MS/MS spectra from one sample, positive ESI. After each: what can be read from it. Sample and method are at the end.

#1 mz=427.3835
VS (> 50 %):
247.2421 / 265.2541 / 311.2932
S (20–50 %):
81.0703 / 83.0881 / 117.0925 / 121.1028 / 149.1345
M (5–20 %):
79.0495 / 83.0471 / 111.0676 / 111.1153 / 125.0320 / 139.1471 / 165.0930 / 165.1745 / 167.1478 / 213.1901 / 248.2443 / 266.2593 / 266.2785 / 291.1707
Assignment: Small ions: 139.1471 C10H19+, 111.1153 C8H15+, 81.0703 C6H9+. Retention time: 528 s.

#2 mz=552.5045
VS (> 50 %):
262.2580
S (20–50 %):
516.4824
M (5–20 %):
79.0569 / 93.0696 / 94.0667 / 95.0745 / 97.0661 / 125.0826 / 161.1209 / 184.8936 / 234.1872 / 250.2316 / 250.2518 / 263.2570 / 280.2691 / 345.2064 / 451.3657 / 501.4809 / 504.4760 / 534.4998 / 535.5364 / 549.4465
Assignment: Precursor loses 2 H2O to 516.4824. Small ions: 93.0696 C7H9+. Retention time: 530 s.

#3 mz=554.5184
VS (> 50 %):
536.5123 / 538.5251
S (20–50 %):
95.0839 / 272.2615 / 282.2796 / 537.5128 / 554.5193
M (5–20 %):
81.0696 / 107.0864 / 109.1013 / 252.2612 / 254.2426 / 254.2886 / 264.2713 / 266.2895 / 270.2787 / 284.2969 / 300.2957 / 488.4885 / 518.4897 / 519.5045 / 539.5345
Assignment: Likely inorganic or metal-containing ion. This scan alone may not settle the call. Estimated probability 0.78. Retention time: 542 s.

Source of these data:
Organism or sample type: Homo sapiens
Acquired on: maXis
Sample metadata: material: feces; clinical group: healthy; extract: methanol-water (1:1); method: reverse phase C18, ESI positive, maXis II
Title: twin study
